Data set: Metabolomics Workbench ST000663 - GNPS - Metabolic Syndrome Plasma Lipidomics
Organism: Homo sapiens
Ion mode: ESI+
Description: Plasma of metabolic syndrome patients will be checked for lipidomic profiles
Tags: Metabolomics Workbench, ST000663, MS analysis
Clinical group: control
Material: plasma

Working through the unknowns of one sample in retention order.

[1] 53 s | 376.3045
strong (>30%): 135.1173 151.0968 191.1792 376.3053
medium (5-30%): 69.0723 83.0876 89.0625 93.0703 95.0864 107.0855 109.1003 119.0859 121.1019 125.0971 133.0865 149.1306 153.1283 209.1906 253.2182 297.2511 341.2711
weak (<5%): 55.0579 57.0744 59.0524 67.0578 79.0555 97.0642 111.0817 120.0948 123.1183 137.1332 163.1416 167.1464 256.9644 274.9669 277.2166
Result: Ion formula probably C20H42NO5+.
Assigned peaks: 93.0703: C7H9+; 95.0864: C7H11+; 107.0855: C8H11+; 109.1003: C8H13+; 119.0859: C9H11+; 121.1019: C9H13+; 125.0971: C8H13O+; 135.1173: C10H15+; 151.0968: C6H15O4+; 153.1283: C10H17O+; 191.1792: C14H23+ (loss of C6H19NO5); 376.3053: precursor

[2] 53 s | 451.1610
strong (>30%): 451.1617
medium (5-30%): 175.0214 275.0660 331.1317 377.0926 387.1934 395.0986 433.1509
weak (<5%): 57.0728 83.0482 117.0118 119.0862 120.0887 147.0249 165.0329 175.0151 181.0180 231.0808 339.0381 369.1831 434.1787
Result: Precursor loses H2O to 433.1509, C4H8 to 395.0986. By mass alone: 119.0862 C9H11+. Formula: undetermined. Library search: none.

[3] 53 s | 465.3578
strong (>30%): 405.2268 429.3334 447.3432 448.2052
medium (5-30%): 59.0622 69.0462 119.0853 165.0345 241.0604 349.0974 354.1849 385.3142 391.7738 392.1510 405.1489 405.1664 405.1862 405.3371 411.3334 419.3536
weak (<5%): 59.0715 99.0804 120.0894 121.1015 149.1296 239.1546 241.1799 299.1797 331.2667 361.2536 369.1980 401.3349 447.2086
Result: Ion formula probably C28H49O5+. A better scan would help confirm this.

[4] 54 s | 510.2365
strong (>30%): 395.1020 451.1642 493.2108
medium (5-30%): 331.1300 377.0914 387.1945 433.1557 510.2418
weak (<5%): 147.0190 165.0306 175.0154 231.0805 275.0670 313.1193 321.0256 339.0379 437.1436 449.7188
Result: C22H42NO8P2+; most likely C22H38O8P2 as [M+NH4]+. No structure assigned. A better scan would help confirm this.
Assigned peaks: 175.0154: C6H8O4P+; 395.1020: C15H25O8P2+ (loss of C7H17N); 433.1557: C19H31O7P2+ (loss of C3H11NO); 451.1642: C19H33O8P2+ (loss of C3H9N); 493.2108: C22H39O8P2+ (loss of NH3); 510.2418: precursor

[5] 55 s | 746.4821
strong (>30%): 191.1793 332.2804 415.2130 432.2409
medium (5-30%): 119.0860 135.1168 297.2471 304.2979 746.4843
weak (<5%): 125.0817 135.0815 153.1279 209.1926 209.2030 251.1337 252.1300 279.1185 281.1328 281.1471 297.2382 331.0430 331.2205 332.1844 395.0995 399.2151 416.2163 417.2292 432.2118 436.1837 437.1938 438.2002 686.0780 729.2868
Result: By mass alone: 135.1168 C10H15+, 119.0860 C9H11+. Formula: undetermined. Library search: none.

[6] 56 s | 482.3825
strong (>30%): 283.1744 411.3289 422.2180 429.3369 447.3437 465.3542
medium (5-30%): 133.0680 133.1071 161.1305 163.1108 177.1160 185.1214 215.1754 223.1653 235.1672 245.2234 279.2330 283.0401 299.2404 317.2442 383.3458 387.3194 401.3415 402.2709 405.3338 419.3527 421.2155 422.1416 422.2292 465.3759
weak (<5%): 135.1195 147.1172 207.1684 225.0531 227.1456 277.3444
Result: Ion formula probably C28H52NO5+. This ion alone may not settle the call.

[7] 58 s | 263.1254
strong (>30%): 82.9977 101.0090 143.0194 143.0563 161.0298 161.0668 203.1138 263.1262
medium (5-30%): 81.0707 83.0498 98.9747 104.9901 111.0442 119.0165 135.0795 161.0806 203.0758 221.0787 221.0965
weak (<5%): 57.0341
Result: Ion formula probably C15H19O4+. A better scan would help confirm this. Some main peaks are unassigned, so the spectrum may be mixed.

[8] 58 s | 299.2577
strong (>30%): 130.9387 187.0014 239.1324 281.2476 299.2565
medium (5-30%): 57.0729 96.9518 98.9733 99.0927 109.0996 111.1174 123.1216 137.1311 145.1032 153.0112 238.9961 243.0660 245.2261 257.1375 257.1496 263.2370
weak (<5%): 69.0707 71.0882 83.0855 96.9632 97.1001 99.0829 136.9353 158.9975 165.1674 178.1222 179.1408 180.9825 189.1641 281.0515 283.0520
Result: Ion formula probably C18H35O3+. Some main peaks are unassigned, so the spectrum may be mixed.
